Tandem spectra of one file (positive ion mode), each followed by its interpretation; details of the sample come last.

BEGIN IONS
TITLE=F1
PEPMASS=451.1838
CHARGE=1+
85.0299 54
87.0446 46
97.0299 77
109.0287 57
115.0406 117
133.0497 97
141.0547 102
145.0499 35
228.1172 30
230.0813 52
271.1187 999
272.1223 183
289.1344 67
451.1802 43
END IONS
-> Low-mass fragments fit 141.0547 C7H9O3+, 133.0497 C5H9O4+, 109.0287 C6H5O2+. No confident formula. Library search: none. Retention time: 0.6 min.

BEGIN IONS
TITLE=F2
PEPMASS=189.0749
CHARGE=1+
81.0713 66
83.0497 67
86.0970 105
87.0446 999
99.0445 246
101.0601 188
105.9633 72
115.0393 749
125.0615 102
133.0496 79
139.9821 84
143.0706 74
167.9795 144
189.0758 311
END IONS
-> Low-mass fragments fit 143.0706 C7H11O3+, 133.0496 C5H9O4+, 115.0393 C5H7O3+, 101.0601 C5H9O2+, 99.0445 C5H7O2+, 87.0446 C4H7O2+, 83.0497 C5H7O+. No confident formula. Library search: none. Retention time: 0.6 min.

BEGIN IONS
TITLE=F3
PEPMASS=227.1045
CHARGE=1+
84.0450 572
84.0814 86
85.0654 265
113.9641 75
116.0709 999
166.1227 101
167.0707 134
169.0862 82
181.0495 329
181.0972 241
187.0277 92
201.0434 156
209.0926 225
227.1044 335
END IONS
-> Low-mass fragments fit 167.0707 C9H11O3+, 116.0709 C5H10NO2+, 85.0654 C5H9O+, 84.0814 C5H10N+, 84.0450 C4H6NO+. No confident formula. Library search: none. Retention time: 0.6 min.

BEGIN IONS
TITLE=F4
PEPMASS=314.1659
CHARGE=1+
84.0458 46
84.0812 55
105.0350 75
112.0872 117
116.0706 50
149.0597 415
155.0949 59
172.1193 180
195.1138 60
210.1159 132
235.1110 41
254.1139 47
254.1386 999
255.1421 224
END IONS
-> Low-mass fragments fit 172.1193 C6H14N5O+, 112.0872 C5H10N3+, 84.0812 C5H10N+. No confident formula. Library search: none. Retention time: 0.7 min.

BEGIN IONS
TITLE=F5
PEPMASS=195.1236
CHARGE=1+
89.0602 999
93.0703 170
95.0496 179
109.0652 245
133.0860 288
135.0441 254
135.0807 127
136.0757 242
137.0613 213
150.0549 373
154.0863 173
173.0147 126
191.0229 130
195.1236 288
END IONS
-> Low-mass fragments fit 154.0863 C8H12NO2+, 136.0757 C8H10NO+, 133.0860 C6H13O3+, 89.0602 C4H9O2+. No confident formula. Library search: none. Retention time: 0.7 min.

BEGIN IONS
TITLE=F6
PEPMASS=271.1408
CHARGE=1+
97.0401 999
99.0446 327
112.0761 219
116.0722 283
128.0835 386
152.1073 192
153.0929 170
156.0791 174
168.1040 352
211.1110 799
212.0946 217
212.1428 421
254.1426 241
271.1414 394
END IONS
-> Low-mass fragments fit 152.1073 C9H14NO+, 112.0761 C6H10NO+, 99.0446 C5H7O2+, 97.0401 C4H5N2O+. No confident formula. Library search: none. Retention time: 0.7 min.

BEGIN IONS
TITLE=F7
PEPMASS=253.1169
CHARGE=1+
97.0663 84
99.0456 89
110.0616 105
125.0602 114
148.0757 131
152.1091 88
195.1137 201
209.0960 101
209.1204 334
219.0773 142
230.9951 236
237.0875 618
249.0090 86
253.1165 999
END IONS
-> Low-mass fragments fit 125.0602 C7H9O2+. No confident formula. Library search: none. Retention time: 0.7 min.

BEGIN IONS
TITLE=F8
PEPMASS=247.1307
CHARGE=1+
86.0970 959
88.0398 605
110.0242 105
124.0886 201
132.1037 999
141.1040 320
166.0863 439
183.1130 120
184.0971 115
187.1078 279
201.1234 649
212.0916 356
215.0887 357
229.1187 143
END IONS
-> Low-mass fragments fit 88.0398 C3H6NO2+, 86.0970 C5H12N+. No confident formula. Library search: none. Retention time: 0.8 min.

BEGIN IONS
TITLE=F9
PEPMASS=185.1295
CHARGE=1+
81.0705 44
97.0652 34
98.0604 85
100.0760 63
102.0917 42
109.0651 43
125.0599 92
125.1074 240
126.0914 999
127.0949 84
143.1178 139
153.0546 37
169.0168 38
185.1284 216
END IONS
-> Low-mass fragments fit 143.1178 C7H15N2O+, 126.0914 C7H12NO+, 125.0599 C7H9O2+, 100.0760 C5H10NO+, 98.0604 C5H8NO+. No confident formula. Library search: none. Retention time: 0.8 min.

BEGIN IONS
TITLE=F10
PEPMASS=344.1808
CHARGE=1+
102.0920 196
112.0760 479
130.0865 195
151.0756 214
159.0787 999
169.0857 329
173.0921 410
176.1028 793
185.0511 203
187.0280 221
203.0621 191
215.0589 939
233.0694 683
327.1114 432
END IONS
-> Tentative composition C15H26N3O6+. This spectrum alone may not be enough to confirm it. Estimated probability 0.58. Retention time: 0.8 min.
Peaks:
  233.0694 C12H11NO4+•
  215.0589 C12H9NO3+•
  176.1028 C6H14N3O3+ (loss of C9H12O3)
  173.0921 C7H13N2O3+ (loss of C8H13NO3)
  169.0857 C9H13O3+ (loss of C6H13N3O3)
  159.0787 C9H9N3+•
  151.0756 C9H11O2+ (loss of C6H15N3O4)
  130.0865 C6H12NO2+
  112.0760 C6H10NO+
  102.0920 C5H12NO+

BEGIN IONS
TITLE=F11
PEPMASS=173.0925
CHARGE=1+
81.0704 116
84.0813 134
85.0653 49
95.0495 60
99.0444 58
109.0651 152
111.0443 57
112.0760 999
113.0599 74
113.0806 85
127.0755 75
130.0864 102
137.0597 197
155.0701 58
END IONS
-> C7H13N2O3+; most likely C7H12N2O3 as [M+H]+. No structure assigned. Estimated probability 0.83. Retention time: 0.8 min.
Peaks:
  130.0864 C6H12NO2+ (loss of HNCO)
  113.0599 C6H9O2+ (loss of CH4N2O)
  112.0760 C6H10NO+ (loss of CH3NO2)
  111.0443 C6H7O2+ (loss of CH6N2O)
  99.0444 C5H7O2+ (loss of C2H6N2O)
  95.0495 C6H7O+ (loss of CH6N2O2)
  85.0653 C5H9O+ (loss of C2H4N2O2)
  84.0813 C5H10N+ (loss of C2H3NO3)
  81.0704 C6H9+ (loss of CH4N2O3)

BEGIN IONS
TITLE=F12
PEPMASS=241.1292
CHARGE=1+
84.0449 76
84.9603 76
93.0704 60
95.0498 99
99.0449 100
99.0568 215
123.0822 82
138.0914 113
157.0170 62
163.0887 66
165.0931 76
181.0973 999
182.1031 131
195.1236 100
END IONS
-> C10H17N4O3+; most likely C10H16N4O3 as [M+H]+. No structure assigned. Estimated probability 0.79. Retention time: 0.8 min.
Peaks:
  195.1236 C9H15N4O+ (loss of CH2O2)
  181.0973 C9H13N2O2+ (loss of CH4N2O)
  138.0914 C8H12NO+ (loss of C2H5N3O2)
  99.0449 C5H7O2+ (loss of C5H10N4O)
  95.0498 C6H7O+ (loss of C4H10N4O2)
  93.0704 C7H9+ (loss of C3H8N4O3)
  84.0449 C4H6NO+ (loss of C6H11N3O2)

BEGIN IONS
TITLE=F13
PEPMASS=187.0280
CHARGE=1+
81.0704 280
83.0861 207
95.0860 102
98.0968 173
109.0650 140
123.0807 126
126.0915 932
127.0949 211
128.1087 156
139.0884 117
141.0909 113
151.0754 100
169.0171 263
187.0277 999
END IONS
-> Precursor loses H2O to 169.0171. No confident formula. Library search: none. Retention time: 0.8 min.

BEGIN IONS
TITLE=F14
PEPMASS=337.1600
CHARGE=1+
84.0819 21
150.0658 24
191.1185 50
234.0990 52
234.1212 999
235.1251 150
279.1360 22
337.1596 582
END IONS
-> Candidate ion formulas, none certain: C13H25N2O8+, score 0.19. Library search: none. Retention time: 0.8 min.

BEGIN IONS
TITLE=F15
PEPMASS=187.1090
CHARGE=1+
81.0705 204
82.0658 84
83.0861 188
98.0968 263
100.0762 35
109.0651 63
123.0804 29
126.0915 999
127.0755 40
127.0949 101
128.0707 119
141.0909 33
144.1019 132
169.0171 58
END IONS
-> Low-mass fragments fit 144.1019 C7H14NO2+, 128.0707 C6H10NO2+, 126.0915 C7H12NO+, 109.0651 C7H9O+, 98.0968 C6H12N+, 83.0861 C6H11+, 82.0658 C5H8N+, 81.0705 C6H9+. No confident formula. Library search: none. Retention time: 0.8 min.

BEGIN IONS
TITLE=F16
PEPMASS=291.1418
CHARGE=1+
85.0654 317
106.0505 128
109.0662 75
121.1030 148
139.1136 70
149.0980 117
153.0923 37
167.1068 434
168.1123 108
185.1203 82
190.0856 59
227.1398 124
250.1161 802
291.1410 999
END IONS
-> Low-mass fragments fit 106.0505 C3H8NO3+, 85.0654 C5H9O+. No confident formula. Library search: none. Retention time: 0.9 min.

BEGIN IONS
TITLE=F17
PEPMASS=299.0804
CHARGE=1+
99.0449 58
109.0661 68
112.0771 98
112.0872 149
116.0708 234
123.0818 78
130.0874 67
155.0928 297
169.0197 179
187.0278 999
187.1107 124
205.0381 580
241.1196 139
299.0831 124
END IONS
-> Low-mass fragments fit 155.0928 C6H11N4O+, 116.0708 C5H10NO2+, 112.0872 C5H10N3+. No confident formula. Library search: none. Retention time: 0.9 min.

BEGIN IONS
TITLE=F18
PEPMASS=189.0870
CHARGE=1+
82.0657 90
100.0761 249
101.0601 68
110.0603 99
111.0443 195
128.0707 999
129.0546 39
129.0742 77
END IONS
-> Tentatively 6-(carbamoylamino)-6-oxohexanoic acid, NC(=O)NC(=O)CCCCC(=O)O (C7H12N2O4, [M+H]+). Estimated probability 0.67. Retention time: 0.9 min.
Peaks:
  128.0707 C6H10NO2+ (loss of CH3NO2)
  111.0443 C6H7O2+ (loss of CH6N2O2)
  110.0603 C6H8NO+ (loss of CH5NO3)
  101.0601 C5H9O2+ (loss of C2H4N2O2)
  100.0761 C5H10NO+ (loss of C2H3NO3)
  82.0657 C5H8N+ (loss of C2H5NO4)
Candidates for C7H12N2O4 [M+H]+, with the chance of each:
  6-(carbamoylamino)-6-oxohexanoic acid, NC(=O)NC(=O)CCCCC(=O)O: 67%
  none of these: 33%

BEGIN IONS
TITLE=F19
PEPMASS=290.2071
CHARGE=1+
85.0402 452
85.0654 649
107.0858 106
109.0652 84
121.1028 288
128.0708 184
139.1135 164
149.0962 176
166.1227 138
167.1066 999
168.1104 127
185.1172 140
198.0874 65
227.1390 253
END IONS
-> Low-mass fragments fit 128.0708 C6H10NO2+, 85.0654 C5H9O+, 85.0402 C3H5N2O+. Candidate ion formulas, none certain: C13H28N3O4+, score 0.46. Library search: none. Retention time: 0.9 min.

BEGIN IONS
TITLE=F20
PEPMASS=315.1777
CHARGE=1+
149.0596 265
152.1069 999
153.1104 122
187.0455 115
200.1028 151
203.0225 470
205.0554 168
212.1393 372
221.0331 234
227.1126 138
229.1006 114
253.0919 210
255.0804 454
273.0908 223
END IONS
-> Low-mass fragments fit 152.1069 C9H14NO+. No confident formula. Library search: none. Retention time: 0.9 min.

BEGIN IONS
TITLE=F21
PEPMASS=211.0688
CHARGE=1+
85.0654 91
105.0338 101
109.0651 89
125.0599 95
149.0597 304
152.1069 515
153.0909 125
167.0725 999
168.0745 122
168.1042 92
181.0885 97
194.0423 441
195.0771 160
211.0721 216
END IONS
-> The ion is C7H12N2NaO4+. Another ion of the same compound would help confirm this. Some main peaks are unassigned, so the spectrum may be mixed. Retention time: 0.9 min.

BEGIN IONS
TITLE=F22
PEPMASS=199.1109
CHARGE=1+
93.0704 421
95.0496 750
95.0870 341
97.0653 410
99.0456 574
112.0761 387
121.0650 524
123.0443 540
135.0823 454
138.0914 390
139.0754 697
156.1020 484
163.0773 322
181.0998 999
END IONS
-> Precursor loses H2O to 181.0998, C6H6 to 121.0650. Low-mass fragments fit 121.0650 C8H9O+, 97.0653 C6H9O+, 95.0496 C6H7O+, 93.0704 C7H9+. No confident formula. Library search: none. Retention time: 0.9 min.

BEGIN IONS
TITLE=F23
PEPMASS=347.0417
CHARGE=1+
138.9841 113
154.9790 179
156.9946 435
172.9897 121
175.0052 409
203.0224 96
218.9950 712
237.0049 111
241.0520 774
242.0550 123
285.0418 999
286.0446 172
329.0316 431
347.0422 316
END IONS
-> Reads as metal adduct ion. Estimated probability 0.59. Retention time: 0.9 min.

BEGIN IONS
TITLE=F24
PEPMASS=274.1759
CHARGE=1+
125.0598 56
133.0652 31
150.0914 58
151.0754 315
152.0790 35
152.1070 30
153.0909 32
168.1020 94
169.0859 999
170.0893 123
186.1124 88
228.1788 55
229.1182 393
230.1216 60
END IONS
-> Precursor loses C2H7N to 229.1182. Low-mass fragments fit 150.0914 C9H12NO+, 125.0598 C7H9O2+. Candidate ion formulas, none certain: C12H24N3O4+, score 0.41. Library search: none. Retention time: 0.9 min.

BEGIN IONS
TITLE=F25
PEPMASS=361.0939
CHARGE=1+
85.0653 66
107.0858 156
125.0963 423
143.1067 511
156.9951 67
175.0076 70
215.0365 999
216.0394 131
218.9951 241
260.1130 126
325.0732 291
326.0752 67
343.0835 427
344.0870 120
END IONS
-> Precursor loses H2O to 343.0835, 2 H2O to 325.0732, C6H10O4 to 215.0365. Low-mass fragments fit 143.1067 C8H15O2+, 107.0858 C8H11+, 85.0653 C5H9O+. Candidate ion formulas, none certain: C14H18N4NaO4S+, score 0.10. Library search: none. Retention time: 1.0 min.

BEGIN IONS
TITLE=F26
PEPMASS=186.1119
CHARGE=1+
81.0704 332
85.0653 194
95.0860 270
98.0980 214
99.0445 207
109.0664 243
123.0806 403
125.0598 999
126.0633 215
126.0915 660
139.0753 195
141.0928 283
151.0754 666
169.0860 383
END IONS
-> Tentative composition C9H16NO3+. Estimated probability 0.59. Retention time: 1.0 min.
Peaks:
  169.0860 C9H13O3+ (loss of NH3)
  151.0754 C9H11O2+ (loss of H2O + NH3)
  139.0753 C8H11O2+ (loss of CH5NO)
  125.0598 C7H9O2+ (loss of C2H7NO)
  99.0445 C5H7O2+ (loss of C4H9NO)
  95.0860 C7H11+ (loss of C2H5NO3)
  85.0653 C5H9O+ (loss of C4H7NO2)
  81.0704 C6H9+ (loss of C3H7NO3)

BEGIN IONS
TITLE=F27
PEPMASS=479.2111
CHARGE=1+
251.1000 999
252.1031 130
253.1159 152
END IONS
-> Tentative composition C20H32N4NaO8+. Another ion of the same compound would help confirm this. Estimated probability 0.64. Retention time: 1.1 min.
Peaks:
  253.1159 C10H18N2NaO4+
  251.1000 C10H16N2NaO4+

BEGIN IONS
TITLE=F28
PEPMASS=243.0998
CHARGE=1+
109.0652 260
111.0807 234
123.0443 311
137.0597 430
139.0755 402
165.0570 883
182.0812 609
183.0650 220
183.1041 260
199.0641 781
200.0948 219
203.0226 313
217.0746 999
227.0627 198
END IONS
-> Precursor loses HNCO to 200.0948. Low-mass fragments fit 123.0443 C7H7O2+, 111.0807 C7H11O+, 109.0652 C7H9O+. No confident formula. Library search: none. Retention time: 1.1 min.

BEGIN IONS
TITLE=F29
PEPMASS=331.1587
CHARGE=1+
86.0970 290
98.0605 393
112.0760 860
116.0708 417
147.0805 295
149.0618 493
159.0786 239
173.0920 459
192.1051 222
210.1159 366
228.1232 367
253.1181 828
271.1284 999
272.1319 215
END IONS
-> Low-mass fragments fit 173.0920 C7H13N2O3+, 116.0708 C5H10NO2+, 112.0760 C6H10NO+, 98.0605 C5H8NO+, 86.0970 C5H12N+. No confident formula. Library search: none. Retention time: 1.1 min.

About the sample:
Organism listed for the study: Bike
Acquired on: Q Exactive
Preparation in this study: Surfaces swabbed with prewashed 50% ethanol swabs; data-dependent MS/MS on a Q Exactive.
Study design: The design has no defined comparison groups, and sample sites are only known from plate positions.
Extract: 50% ethanol swab
Material: swab of bike, helmet or lock surface
Setting: bike and helmet surfaces
Project: Wide MS Course Human Habitat Group 1
